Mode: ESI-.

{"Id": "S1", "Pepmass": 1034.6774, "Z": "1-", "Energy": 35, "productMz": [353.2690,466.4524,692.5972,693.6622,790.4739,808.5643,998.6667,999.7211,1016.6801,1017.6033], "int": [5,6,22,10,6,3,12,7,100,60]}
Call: Ion formula probably C53H92N7O13-. This scan alone may not settle the call. Observed at 6126 s.

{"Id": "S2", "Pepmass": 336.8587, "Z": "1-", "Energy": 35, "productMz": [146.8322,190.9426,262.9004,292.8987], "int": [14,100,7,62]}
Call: Reads as inorganic or metal-containing ion. This scan alone may not settle the call. Observed at 6313 s.

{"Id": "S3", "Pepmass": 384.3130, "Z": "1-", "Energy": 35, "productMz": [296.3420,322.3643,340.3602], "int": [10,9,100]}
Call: Ion formula probably C22H42NO4-. This scan alone may not settle the call. Some main peaks are unassigned, so the spectrum may be mixed. Observed at 6190 s.

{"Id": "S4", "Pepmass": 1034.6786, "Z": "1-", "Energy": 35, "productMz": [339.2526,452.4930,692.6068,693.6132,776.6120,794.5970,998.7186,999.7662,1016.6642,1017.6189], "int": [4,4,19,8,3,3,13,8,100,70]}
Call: Tentatively Surfactin C, CC(C)CCCCCCCCCC1CC(O)=NC(CCC(=O)O)C(O)=NC(CC(C)C)C(O)=NC(CC(C)C)C(O)=NC(C(C)C)C(O)=NC(CC(=O)O)C(O)=NC(CC(C)C)C(O)=NC(CC(C)C)C(=O)O1 or a related isomer (C53H93N7O13, [M-H]-). Observed at 6015 s.
Possible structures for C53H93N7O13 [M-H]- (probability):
Surfactin C, CC(C)CCCCCCCCCC1CC(O)=NC(CCC(=O)O)C(O)=NC(CC(C)C)C(O)=NC(CC(C)C)C(O)=NC(C(C)C)C(O)=NC(CC(=O)O)C(O)=NC(CC(C)C)C(O)=NC(CC(C)C)C(=O)O1 30%
none of these 70%
Assigned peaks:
1016.6642: C53H90N7O12- loss of H2O

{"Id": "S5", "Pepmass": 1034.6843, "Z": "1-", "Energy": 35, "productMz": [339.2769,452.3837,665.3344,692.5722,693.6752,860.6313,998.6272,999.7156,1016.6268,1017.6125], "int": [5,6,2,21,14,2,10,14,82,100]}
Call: Ion formula probably C53H92N7O13-. This scan alone may not settle the call. Some main peaks are unassigned, so the spectrum may be mixed. Observed at 6295 s.

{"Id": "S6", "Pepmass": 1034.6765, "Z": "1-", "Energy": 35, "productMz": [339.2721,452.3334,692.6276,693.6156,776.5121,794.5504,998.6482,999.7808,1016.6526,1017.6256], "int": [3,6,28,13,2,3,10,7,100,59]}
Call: Ion formula probably C53H92N7O13-. Observed at 6225 s.

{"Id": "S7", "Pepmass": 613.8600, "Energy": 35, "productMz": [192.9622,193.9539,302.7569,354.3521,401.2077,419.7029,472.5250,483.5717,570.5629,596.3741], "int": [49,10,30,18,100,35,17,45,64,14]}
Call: Reads as inorganic or metal-containing ion. The spectrum may be mixed. Observed at 6171 s.

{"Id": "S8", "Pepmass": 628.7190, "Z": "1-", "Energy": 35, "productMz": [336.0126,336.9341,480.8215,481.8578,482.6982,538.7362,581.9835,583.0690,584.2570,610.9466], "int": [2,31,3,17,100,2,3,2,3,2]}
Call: Reads as inorganic or metal-containing ion. Observed at 6311 s.

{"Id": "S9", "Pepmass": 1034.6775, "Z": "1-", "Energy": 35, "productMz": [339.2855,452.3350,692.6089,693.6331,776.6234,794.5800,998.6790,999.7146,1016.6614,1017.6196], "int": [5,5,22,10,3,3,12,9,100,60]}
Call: Tentatively Surfactin C, CC(C)CCCCCCCCCC1CC(O)=NC(CCC(=O)O)C(O)=NC(CC(C)C)C(O)=NC(CC(C)C)C(O)=NC(C(C)C)C(O)=NC(CC(=O)O)C(O)=NC(CC(C)C)C(O)=NC(CC(C)C)C(=O)O1 or a related isomer (C53H93N7O13, [M-H]-). Observed at 6174 s.
Possible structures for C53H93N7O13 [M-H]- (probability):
Surfactin C, CC(C)CCCCCCCCCC1CC(O)=NC(CCC(=O)O)C(O)=NC(CC(C)C)C(O)=NC(CC(C)C)C(O)=NC(C(C)C)C(O)=NC(CC(=O)O)C(O)=NC(CC(C)C)C(O)=NC(CC(C)C)C(=O)O1 30%
none of these 70%
Assigned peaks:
339.2855: C17H35N6O-
1016.6614: C53H90N7O12- loss of H2O

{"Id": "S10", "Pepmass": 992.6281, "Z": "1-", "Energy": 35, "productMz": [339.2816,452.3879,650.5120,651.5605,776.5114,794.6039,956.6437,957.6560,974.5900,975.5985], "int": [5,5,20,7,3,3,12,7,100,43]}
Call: Ion formula probably C46H82N13O11-. This scan alone may not settle the call. Observed at 5770 s.
Possible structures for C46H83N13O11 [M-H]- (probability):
CCCC(NC(=O)C(NC(=O)C(NC(=O)C(NC(=O)CNC(=O)CN(C)C(C)=O)C(C)C)C(C)CC)C(C)O)C(=O)NC(C(=O)NC(CCCN=C(N)N)C(=O)N1CCCC1C(=O)NCC)C(C)CC 24%
none of these 76%
Assigned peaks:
975.5985: C46H79N12O11- loss of NH3

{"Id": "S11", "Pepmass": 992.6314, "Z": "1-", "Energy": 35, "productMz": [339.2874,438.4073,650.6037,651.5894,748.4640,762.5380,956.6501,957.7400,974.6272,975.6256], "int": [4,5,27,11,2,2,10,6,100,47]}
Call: Ion formula probably C46H82N13O11-. Observed at 5901 s.

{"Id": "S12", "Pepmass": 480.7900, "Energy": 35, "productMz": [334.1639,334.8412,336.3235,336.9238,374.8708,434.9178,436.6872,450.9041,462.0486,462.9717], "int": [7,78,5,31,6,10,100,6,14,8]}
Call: Reads as inorganic or metal-containing ion. The spectrum may be mixed. Observed at 6317 s.

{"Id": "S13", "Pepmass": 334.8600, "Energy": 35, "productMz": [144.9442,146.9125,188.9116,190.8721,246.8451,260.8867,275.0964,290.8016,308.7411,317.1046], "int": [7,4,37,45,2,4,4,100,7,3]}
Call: Reads as inorganic or metal-containing ion. Observed at 6312 s.

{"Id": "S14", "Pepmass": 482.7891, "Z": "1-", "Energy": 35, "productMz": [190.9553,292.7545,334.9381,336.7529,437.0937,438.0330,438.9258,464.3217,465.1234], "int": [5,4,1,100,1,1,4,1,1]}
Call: Reads as inorganic or metal-containing ion. Observed at 6311 s.

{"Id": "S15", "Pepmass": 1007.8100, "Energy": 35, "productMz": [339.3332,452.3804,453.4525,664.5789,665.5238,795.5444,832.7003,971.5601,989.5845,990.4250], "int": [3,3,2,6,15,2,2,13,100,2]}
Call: Ion formula probably C67H107O6-. Some main peaks are unassigned, so the spectrum may be mixed. The spectrum may be mixed. Observed at 5932 s.

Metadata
Listed for the study as a whole: food metagenome, blank sample
Instrument: LTQ-FT (Thermo Fisher Scientific)
Run details: organism: food metagenome; food: Natto
Study: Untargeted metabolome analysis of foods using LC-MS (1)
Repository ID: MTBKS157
